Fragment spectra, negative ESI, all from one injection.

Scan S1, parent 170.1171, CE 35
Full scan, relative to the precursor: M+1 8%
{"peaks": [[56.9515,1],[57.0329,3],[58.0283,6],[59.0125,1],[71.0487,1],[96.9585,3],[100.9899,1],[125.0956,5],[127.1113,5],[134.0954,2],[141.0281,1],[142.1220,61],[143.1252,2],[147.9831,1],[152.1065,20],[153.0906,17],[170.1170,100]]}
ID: Losses from the precursor: NH3 to 153.0906, H2O to 152.1065, CO to 142.1220. It comes off at 1.9 min.

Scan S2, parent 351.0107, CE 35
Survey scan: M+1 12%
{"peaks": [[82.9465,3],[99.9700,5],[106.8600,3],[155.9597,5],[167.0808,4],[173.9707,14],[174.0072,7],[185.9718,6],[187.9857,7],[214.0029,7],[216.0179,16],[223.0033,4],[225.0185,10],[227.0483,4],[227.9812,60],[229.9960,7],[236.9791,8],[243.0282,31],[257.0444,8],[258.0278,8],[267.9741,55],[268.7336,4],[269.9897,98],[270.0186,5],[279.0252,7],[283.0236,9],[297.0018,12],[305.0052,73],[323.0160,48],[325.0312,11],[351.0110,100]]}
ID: Reads as metal adduct ion. It comes off at 8.0 min.

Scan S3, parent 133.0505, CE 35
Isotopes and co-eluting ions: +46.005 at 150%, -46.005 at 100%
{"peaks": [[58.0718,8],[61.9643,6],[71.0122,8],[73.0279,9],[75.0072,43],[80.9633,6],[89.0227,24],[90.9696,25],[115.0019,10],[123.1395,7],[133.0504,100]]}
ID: Best ion formula, uncertain: C5H9O4-. It comes off at 8.6 min.

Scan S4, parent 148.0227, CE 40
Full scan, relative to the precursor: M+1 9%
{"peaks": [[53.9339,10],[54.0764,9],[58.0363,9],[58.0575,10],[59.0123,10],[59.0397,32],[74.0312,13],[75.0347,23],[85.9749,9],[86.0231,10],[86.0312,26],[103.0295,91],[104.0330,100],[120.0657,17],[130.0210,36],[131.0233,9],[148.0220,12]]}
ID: Losses from the precursor: CO2 to 104.0330. It comes off at 8.9 min.

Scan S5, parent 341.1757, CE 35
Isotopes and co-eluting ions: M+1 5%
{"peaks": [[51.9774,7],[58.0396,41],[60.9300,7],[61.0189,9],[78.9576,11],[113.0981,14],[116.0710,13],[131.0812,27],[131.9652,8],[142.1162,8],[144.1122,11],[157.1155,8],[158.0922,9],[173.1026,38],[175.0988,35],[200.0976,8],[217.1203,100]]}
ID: Fragments with one fitting formula: 116.0710 C5H10NO2-, 113.0981 C7H13O-. It comes off at 9.5 min.

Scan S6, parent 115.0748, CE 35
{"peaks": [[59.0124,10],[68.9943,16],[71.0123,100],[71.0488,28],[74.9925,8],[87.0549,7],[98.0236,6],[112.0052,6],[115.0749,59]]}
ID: No confident match or formula. The spectrum may be mixed. It comes off at 10.1 min.

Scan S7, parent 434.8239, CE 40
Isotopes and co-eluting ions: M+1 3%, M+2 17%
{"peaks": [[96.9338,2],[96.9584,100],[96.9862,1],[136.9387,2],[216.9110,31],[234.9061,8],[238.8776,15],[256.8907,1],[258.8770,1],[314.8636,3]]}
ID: Reads as inorganic or metal-containing ion. It comes off at 10.5 min.

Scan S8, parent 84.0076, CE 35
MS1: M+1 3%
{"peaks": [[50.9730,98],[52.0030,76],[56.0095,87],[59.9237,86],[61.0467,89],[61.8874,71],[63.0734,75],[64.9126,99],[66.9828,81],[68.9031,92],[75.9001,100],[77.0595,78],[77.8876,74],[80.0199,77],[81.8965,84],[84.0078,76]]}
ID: Reads as inorganic or metal-containing ion. It comes off at 12.9 min.

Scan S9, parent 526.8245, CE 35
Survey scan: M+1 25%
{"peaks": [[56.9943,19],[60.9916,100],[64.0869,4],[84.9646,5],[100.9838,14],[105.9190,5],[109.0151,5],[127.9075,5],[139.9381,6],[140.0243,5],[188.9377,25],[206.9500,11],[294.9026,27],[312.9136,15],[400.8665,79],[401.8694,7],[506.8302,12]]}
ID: Reads as inorganic or metal-containing ion. It comes off at 16.7 min.

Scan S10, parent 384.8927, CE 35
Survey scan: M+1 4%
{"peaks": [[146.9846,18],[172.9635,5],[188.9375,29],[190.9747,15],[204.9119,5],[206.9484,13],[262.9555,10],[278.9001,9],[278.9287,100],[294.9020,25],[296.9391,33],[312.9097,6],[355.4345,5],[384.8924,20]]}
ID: Reads as inorganic or metal-containing ion. It comes off at 17.3 min.

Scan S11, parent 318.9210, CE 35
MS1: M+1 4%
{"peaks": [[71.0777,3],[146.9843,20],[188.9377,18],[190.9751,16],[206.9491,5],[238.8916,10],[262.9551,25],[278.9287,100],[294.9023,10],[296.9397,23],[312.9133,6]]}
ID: Reads as inorganic or metal-containing ion. It comes off at 17.4 min.

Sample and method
Sample origin: Mus musculus
Acquired on: Thermo Q Exactive Orbitrap
Health: normal pregnancy (euglycemic)
Material: maternal serum
Time: embryonic day 12
Genotype: wild type dam
Treatment: 13C-glucose infusion of dam for 3 hours
Run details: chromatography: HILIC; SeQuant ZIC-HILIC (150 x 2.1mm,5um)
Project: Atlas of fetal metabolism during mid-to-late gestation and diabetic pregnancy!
